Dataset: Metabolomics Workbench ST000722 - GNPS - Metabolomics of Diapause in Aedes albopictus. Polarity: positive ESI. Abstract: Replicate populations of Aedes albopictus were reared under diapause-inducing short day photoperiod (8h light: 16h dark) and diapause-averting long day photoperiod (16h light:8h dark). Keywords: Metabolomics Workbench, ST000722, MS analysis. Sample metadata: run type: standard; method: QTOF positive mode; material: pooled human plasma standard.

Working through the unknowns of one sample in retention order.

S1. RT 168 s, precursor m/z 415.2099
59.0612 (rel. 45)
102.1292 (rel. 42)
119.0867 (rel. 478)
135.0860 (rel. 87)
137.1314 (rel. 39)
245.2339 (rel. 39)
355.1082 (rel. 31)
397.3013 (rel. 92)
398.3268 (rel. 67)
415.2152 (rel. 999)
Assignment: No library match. Formula: undetermined. By mass alone: 137.1314 C10H17+.

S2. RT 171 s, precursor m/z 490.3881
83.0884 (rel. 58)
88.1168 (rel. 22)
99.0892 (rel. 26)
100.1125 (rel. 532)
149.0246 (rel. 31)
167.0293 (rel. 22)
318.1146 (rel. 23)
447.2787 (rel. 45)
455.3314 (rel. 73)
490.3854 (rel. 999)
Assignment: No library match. Ranked ion formulas (unconfirmed): C30H52NO4+ (27% of fragment height). By mass alone: 100.1125 C6H14N+.

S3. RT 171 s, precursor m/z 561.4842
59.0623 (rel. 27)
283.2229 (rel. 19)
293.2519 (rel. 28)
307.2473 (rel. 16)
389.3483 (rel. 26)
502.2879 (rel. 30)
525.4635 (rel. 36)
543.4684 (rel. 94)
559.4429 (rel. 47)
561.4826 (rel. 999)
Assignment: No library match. Formula: undetermined. Neutral losses: 2 H2O to 525.4635.

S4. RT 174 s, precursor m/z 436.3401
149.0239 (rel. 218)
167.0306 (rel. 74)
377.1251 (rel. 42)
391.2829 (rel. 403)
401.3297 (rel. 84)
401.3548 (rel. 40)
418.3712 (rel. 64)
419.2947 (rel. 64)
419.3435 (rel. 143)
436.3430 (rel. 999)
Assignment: Ion formula probably C26H46NO4+. This scan alone may not settle the call.
Annotated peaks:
436.3430 precursor
401.3297 C26H43NO2+•
391.2829 C24H39O4+ (loss of C2H7N)
149.0239 C8H5O3+

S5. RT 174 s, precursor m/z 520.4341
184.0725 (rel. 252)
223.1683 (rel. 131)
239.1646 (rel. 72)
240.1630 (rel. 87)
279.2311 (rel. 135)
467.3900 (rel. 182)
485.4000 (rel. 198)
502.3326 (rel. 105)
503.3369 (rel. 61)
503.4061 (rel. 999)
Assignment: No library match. Ranked ion formulas (unconfirmed): C32H58NO4+ (66% of fragment height). Under C32H58NO4+: peaks explained: 503.4061 C32H55O4+, 485.4000 C32H53O3+, 467.3900 C32H51O2+, 279.2311 C18H31O2+, 239.1646 C14H23O3+, 223.1683 C14H23O2+. Neutral losses: NH3 to 503.4061.

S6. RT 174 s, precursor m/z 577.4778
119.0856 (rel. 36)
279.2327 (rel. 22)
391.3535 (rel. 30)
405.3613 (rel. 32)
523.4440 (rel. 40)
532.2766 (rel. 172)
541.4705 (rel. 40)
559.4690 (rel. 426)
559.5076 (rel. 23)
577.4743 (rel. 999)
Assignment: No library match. Formula: undetermined. Neutral losses: H2O to 559.4690. By mass alone: 119.0856 C9H11+.

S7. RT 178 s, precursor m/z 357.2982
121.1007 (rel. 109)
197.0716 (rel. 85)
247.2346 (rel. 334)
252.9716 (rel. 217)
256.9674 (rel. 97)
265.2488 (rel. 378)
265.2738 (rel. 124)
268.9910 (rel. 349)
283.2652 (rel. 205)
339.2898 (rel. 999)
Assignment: A weak lead: MG 18:1, C21H40O4, [M+H]+.

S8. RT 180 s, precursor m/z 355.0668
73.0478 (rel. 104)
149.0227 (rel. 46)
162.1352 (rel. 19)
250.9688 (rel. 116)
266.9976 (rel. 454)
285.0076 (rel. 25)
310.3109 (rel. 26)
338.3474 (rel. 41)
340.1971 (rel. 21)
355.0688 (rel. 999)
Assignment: Likely siloxane background ion.

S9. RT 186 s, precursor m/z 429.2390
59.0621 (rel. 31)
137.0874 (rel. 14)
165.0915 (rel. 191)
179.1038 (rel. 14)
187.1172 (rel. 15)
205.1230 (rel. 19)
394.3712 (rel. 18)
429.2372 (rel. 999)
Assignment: C24H38KO4+; most likely C24H38O4 as [M+K]+. No structure assigned. Class: Benzene and substituted derivatives. This ion alone may not settle the call.
Annotated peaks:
429.2372 precursor
205.1230 C13H17O2+
165.0915 C10H13O2+

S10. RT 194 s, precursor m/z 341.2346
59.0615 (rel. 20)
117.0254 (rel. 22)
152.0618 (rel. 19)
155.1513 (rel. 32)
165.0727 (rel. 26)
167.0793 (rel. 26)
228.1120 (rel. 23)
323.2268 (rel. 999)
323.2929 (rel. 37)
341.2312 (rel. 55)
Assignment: Reads as calcium adduct ion (CaC18H37O3+).

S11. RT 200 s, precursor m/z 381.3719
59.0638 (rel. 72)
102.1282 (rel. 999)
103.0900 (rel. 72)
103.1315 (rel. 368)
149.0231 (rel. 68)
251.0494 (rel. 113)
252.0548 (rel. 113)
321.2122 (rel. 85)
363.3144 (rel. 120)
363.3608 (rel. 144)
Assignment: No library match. Formula: undetermined. Neutral losses: H2O to 363.3608. By mass alone: 102.1282 C6H16N+.

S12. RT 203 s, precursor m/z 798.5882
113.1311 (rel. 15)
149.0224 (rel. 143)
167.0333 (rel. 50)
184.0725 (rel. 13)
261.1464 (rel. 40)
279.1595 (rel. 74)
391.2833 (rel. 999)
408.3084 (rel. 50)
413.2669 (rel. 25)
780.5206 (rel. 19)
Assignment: C48H80NO8+; most likely C24H38O4 as [2M+NH4]+. No structure assigned. Class: Benzene and substituted derivatives. This ion alone may not settle the call.
Annotated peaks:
408.3084 C24H42NO4+
391.2833 C24H39O4+
279.1595 C16H23O4+
167.0333 C8H7O4+
149.0224 C8H5O3+

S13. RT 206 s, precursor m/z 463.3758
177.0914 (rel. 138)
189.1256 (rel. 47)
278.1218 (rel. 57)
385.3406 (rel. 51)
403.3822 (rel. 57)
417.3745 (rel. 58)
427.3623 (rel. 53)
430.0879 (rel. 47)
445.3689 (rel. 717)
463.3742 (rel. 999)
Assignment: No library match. Ranked ion formulas (unconfirmed): C29H51O4+ (40% of fragment height). The first would be C29H50O4 as [M+H]+. Under C29H51O4+: peaks explained: 445.3689 C29H49O3+, 177.0914 C11H13O2+.

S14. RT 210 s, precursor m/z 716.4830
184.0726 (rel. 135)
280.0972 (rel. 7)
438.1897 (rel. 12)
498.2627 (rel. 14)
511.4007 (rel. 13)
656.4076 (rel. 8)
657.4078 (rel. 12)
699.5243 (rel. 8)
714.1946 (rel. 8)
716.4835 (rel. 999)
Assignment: Probably PS O-32:3, C38H70NO9P, as [M+H]+.
Annotated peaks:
716.4835 precursor
657.4078 C35H62O9P+ (loss of C3H9N)
511.4007 C30H55O6+
438.1897 C18H33NO9P+
280.0972 C17H14NO3+
184.0726 C5H15NO4P+

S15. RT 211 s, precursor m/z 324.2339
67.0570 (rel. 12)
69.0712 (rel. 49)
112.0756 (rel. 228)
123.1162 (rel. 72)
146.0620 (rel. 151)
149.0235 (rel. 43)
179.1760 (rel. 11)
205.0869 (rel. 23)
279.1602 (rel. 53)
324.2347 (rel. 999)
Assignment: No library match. Formula: undetermined. By mass alone: 123.1162 C9H15+, 112.0756 C6H10NO+.

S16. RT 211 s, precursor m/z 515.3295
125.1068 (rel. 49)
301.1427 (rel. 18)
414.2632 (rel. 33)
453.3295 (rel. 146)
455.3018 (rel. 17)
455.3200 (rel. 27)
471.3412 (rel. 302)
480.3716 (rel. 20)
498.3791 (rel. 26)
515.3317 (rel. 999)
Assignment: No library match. Formula: undetermined. Neutral losses: CO2 to 471.3412. By mass alone: 125.1068 C7H13N2+.

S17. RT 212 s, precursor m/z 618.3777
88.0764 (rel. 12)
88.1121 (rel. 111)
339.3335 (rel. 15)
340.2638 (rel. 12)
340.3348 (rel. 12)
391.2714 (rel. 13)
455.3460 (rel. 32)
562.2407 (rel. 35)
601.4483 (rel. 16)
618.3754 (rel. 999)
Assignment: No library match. Formula: undetermined. By mass alone: 88.1121 C5H14N+, 88.0764 C4H10NO+.

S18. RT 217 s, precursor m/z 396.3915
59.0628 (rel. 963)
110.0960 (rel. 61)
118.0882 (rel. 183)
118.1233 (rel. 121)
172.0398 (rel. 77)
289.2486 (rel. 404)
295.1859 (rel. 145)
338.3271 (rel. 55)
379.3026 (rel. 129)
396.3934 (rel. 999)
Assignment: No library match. Formula: undetermined. By mass alone: 118.1233 C6H16NO+, 110.0960 C7H12N+.

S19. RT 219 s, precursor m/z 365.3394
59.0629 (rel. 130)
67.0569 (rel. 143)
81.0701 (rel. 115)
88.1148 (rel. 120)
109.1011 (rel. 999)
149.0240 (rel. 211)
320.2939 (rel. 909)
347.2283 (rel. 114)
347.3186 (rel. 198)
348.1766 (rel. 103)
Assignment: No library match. Formula: undetermined. By mass alone: 109.1011 C8H13+, 81.0701 C6H9+.

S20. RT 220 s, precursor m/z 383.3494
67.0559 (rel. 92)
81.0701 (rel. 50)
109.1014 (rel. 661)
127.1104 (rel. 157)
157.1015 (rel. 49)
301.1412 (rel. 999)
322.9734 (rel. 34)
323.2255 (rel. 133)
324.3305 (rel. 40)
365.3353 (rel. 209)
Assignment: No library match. Formula: undetermined. By mass alone: 109.1014 C8H13+, 81.0701 C6H9+.

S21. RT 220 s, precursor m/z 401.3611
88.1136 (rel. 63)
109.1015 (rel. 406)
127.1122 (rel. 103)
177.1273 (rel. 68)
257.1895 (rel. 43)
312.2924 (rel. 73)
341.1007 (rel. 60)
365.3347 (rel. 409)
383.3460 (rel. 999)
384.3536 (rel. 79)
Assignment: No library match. Formula: undetermined. By mass alone: 127.1122 C8H15O+, 109.1015 C8H13+.

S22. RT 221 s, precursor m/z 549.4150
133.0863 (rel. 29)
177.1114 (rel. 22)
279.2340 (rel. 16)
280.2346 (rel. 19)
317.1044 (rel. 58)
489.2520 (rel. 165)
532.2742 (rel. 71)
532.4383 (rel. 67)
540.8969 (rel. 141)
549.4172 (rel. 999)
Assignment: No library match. Formula: undetermined. By mass alone: 133.0863 C6H13O3+.

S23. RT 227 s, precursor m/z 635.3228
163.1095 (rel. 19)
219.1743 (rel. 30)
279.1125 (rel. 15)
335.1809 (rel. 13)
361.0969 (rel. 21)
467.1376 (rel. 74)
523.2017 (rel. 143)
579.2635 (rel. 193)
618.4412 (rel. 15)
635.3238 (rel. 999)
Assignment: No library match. Ranked ion formulas (unconfirmed): C28H52NaO14+ (74% of fragment height).

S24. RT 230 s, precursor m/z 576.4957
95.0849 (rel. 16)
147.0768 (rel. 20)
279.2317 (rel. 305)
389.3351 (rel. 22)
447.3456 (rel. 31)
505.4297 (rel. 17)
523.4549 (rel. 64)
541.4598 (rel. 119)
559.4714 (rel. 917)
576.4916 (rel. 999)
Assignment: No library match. Ranked ion formulas (unconfirmed): C36H66NO4+ (67% of fragment height). The first would be C36H62O4 as [M+NH4]+. Under C36H66NO4+: fragments: 559.4714 C36H63O4+, 541.4598 C36H61O3+, 279.2317 C18H31O2+. Neutral losses: NH3 to 559.4714, H2O + NH3 to 541.4598.

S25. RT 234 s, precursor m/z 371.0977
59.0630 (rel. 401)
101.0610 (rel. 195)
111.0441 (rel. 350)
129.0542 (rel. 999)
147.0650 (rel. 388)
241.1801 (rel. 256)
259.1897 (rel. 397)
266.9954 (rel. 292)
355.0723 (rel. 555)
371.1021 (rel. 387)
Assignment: Likely siloxane background ion.

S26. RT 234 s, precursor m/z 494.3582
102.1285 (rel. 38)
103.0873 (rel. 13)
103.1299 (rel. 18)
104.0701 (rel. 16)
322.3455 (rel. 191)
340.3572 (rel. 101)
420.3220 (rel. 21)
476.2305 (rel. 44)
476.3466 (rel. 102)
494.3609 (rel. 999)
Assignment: Probably LPE O-20:1, C25H52NO6P, as [M+H]+.
Annotated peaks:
494.3609 precursor
476.3466 C25H51NO5P+ (loss of H2O)
420.3220 C22H47NO4P+ (loss of C3H6O2)
340.3572 C22H46NO+
322.3455 C22H44N+
104.0701 C4H10NO2+

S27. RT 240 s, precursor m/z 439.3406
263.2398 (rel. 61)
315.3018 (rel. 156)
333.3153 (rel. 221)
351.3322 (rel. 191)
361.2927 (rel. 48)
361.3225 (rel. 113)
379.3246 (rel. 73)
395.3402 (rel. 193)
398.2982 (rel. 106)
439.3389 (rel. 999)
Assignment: Ion formula probably C26H47O5+.

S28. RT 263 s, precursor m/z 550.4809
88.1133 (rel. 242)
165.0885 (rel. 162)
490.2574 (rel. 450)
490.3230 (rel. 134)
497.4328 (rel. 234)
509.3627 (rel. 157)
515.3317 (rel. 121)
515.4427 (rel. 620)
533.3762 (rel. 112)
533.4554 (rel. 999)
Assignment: Ion formula probably C34H64NO4+.
Annotated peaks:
533.4554 C34H61O4+ (loss of NH3)
515.4427 C34H59O3+ (loss of H2O + NH3)
497.4328 C34H57O2+ (loss of 2 H2O + NH3)

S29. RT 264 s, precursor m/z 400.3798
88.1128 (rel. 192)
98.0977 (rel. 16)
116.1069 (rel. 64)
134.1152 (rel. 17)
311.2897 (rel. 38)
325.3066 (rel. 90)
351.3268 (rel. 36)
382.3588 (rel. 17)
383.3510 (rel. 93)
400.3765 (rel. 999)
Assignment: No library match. Formula: undetermined. By mass alone: 116.1069 C6H14NO+, 88.1128 C5H14N+.

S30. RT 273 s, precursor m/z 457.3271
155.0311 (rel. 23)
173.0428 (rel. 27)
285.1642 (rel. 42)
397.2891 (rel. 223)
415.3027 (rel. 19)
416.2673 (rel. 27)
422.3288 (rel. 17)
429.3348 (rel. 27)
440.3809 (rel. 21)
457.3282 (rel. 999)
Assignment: Ion formula probably C27H46NaO4+. This ion alone may not settle the call.

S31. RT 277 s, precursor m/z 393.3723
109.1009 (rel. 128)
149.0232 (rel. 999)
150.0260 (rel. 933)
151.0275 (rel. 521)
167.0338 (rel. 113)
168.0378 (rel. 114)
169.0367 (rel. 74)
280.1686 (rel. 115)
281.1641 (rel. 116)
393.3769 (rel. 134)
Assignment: Ion formula probably C26H49O2+. This ion alone may not settle the call. Some main peaks are unassigned, so the spectrum may be mixed.

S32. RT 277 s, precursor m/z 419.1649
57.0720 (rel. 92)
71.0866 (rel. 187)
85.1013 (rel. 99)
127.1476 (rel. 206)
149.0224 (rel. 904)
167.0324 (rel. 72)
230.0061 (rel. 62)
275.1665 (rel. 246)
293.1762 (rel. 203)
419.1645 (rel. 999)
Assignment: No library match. Formula: undetermined. By mass alone: 127.1476 C9H19+, 85.1013 C6H13+.

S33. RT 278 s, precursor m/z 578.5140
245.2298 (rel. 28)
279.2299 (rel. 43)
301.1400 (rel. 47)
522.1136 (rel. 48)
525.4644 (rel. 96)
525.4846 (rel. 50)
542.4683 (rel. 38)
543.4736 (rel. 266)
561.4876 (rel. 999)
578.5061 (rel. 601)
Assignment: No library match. Ranked ion formulas (unconfirmed): C36H68NO4+ (55% of fragment height). The first would be C36H64O4 as [M+NH4]+. Under C36H68NO4+: assigned ions: 561.4876 C36H65O4+, 543.4736 C36H63O3+, 525.4846 C33H65O4+, 525.4644 C36H61O2+, 279.2299 C18H31O2+. Neutral losses: NH3 to 561.4876.

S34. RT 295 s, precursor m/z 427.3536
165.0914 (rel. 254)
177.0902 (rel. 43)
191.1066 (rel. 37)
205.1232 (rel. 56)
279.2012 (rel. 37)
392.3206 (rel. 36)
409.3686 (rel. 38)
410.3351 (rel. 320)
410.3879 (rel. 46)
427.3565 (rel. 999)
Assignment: Ion formula probably C29H47O2+. This spectrum alone may not be enough to confirm it.
